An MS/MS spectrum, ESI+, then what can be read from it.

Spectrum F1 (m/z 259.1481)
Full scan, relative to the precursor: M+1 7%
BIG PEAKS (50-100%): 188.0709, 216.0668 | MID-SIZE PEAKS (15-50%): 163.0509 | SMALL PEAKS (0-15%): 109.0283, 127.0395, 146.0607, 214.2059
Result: Unknown. Elutes at 135 s. Collision energy 30.

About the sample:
Organism: Homo sapiens
MS platform: Thermo Q Exactive Plus Orbitrap
Study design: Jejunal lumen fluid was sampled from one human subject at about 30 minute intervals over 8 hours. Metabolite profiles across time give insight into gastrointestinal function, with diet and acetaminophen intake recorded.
Sample: material: jejunum lumen supernatant; method: HILIC, positive mode; time: time point 2; factor: Time point 2
Dataset: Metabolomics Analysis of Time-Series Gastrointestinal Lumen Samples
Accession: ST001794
